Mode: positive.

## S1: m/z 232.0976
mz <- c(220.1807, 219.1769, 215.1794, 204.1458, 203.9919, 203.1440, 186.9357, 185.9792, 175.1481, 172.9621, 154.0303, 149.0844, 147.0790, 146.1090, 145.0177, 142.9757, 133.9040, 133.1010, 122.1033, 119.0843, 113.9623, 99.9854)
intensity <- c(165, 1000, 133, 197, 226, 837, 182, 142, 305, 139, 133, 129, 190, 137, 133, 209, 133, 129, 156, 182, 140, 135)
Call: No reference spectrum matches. Formula: undetermined. Small ions: 133.1010 C10H13+. Observed at 5.5 min.

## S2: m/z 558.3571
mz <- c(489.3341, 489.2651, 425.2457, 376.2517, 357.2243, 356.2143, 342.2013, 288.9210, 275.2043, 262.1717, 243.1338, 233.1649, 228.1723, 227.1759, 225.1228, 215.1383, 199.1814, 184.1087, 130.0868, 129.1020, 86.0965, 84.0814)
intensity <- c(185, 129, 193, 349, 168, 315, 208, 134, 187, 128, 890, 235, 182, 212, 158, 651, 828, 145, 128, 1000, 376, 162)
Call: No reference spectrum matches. Formula: undetermined. Small ions: 130.0868 C6H12NO2+, 86.0965 C5H12N+, 84.0814 C5H10N+. Possible markers: 86.0965 (leucine or isoleucine immonium), 84.0814 (lysine or pipecolate immonium). Observed at 5.5 min.

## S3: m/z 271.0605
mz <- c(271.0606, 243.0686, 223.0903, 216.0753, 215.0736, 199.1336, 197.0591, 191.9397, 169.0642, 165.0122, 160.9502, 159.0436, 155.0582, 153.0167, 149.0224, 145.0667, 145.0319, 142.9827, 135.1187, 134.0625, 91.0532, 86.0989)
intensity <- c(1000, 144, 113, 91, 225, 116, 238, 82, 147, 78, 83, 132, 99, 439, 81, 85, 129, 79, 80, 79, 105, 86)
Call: Composition C15H11O5+; not identified further. Observed at 4.5 min.

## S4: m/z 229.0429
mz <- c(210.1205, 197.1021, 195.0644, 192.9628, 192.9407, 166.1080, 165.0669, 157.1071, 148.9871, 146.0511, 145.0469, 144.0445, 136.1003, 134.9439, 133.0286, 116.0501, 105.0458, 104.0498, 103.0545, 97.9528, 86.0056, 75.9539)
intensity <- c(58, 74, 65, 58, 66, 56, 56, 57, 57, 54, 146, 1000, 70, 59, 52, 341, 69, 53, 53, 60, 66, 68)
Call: Ion formula probably C12H9N2OS+. (p = 0.65). Observed at 4.9 min.
Structure candidates for C12H8N2OS [M+H]+, most likely first: Indothiazinone, O=C(c1nccs1)c1c[nH]c2ccccc12 0.31; none of these 0.69
Peak formulas, by exact mass: 144.0445: C9H6NO+; 116.0501: C8H6N+; 104.0498: C7H6N+; 103.0545: C8H7+; 86.0056: C3H4NS+

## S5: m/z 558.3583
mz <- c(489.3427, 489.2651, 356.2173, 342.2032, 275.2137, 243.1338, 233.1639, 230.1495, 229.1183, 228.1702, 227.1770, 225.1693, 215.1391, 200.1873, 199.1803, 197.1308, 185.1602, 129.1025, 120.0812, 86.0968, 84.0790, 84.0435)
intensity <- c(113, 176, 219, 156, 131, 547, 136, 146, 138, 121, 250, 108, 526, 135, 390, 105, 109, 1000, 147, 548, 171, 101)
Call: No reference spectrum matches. Formula: undetermined. Small ions: 129.1025 C6H13N2O+, 120.0812 C8H10N+, 86.0968 C5H12N+, 84.0435 C4H6NO+. Possible markers: 86.0968 (leucine or isoleucine immonium). Observed at 6.0 min.

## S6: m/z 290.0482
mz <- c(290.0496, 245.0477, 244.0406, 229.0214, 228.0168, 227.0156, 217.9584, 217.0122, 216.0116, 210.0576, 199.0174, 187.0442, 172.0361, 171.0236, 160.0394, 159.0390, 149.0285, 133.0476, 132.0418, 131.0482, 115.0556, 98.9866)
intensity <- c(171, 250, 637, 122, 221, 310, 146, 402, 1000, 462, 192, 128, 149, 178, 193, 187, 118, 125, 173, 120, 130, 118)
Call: Composition C14H12NO4S+; not identified further. A better scan would help confirm this. Observed at 4.6 min.

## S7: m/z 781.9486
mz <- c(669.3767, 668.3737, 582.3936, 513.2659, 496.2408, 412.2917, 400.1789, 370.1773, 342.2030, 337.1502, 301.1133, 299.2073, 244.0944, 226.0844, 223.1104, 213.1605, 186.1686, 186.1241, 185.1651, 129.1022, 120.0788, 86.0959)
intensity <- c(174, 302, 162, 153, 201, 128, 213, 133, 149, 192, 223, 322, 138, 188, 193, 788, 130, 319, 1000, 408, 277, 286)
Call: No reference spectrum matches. Formula: undetermined. Small ions: 86.0959 C5H12N+. Possible markers: 86.0959 (leucine or isoleucine immonium). Observed at 4.8 min.

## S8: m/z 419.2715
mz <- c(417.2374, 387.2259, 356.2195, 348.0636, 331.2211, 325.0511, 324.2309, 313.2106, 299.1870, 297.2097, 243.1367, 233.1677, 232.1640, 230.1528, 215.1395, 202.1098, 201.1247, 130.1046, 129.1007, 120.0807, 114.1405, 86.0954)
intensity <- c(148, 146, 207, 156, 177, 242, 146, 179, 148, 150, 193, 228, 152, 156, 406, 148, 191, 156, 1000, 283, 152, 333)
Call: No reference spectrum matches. Formula: undetermined. Small ions: 120.0807 C8H10N+, 86.0954 C5H12N+. Possible markers: 120.0807 (phenylalanine immonium), 86.0954 (leucine or isoleucine immonium). Observed at 5.4 min.

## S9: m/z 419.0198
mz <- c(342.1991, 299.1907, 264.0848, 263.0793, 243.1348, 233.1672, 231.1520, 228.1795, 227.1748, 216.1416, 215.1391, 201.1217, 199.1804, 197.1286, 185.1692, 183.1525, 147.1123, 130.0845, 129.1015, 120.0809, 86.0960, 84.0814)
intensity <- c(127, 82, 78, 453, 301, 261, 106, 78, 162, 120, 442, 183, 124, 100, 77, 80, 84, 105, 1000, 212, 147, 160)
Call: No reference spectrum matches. Formula: undetermined. Small ions: 147.1123 C6H15N2O2+, 120.0809 C8H10N+, 86.0960 C5H12N+, 84.0814 C5H10N+. Possible markers: 120.0809 (phenylalanine immonium), 84.0814 (lysine or pipecolate immonium). Observed at 5.5 min.

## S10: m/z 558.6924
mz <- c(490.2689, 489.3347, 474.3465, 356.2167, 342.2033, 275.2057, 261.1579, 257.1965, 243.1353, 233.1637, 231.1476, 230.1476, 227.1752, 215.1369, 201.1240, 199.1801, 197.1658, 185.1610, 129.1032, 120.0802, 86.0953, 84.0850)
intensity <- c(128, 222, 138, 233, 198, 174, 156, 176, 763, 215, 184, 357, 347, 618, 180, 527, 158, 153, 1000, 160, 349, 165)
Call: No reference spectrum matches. Formula: undetermined. Small ions: 120.0802 C8H10N+. Possible markers: 120.0802 (phenylalanine immonium). Observed at 5.5 min.

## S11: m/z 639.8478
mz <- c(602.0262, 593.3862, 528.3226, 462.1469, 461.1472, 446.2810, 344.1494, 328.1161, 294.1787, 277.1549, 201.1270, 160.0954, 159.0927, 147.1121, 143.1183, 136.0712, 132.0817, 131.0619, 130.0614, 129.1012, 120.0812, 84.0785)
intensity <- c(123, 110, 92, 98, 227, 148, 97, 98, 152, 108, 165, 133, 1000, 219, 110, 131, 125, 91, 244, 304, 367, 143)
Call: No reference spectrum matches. Formula: undetermined. Small ions: 147.1121 C6H15N2O2+, 143.1183 C7H15N2O+, 120.0812 C8H10N+. Possible markers: 120.0812 (phenylalanine immonium). Observed at 5.0 min.

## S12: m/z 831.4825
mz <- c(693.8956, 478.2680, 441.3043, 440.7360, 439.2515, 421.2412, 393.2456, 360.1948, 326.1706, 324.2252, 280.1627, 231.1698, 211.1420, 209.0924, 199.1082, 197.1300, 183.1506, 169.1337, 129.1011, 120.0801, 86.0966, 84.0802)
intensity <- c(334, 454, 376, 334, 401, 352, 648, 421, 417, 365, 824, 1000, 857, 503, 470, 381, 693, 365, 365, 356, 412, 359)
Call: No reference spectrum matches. Formula: undetermined. Small ions: 169.1337 C9H17N2O+, 120.0801 C8H10N+, 86.0966 C5H12N+, 84.0802 C5H10N+. Possible markers: 120.0801 (phenylalanine immonium), 86.0966 (leucine or isoleucine immonium), 84.0802 (lysine or pipecolate immonium). Observed at 4.5 min.

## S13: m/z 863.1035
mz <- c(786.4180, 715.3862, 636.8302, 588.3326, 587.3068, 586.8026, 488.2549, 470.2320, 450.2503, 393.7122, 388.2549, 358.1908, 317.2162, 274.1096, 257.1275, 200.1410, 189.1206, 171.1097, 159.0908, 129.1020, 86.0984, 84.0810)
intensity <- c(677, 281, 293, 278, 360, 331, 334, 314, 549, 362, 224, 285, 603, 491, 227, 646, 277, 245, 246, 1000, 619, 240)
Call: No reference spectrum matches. Formula: undetermined. Small ions: 159.0908 C10H11N2+, 84.0810 C5H10N+. Possible markers: 159.0908 (tryptophan immonium), 84.0810 (lysine or pipecolate immonium). Observed at 4.8 min.

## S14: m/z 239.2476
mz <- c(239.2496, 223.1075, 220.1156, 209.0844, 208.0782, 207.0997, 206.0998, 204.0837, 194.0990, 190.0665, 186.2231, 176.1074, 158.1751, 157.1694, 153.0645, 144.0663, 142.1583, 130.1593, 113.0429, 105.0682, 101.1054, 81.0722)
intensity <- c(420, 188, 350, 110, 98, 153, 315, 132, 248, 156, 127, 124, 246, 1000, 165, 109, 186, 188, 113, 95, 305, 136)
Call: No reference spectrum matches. Formula: undetermined. Small ions: 157.1694 C9H21N2+, 142.1583 C9H20N+, 130.1593 C8H20N+. Observed at 4.8 min.

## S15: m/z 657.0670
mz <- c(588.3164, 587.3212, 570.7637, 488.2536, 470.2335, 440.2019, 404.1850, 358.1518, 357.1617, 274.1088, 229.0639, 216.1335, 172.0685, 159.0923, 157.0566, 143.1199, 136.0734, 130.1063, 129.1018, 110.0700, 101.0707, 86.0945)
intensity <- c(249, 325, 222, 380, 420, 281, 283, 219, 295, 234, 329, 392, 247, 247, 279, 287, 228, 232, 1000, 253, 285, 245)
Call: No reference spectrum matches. Formula: undetermined. Small ions: 101.0707 C4H9N2O+. Observed at 4.8 min.

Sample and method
Listed for the study as a whole: Staphylococcus aureus, Staphylococcus haemolyticus, Acinetobacter pittii, Pantoea conspicua
MS platform: maXis
Preparation in this study: 50% MeOH extraction of bacterial isolates; C18 reversed-phase UHPLC, Bruker maXis Impact QTOF, positive mode LC-MS/MS, 5 uL injection.
Method: C18 reversed phase, positive mode, maXis Impact
Material: bacterial isolate extract
Extract: 50% methanol
Title: Metabolome vs Metagenome Project
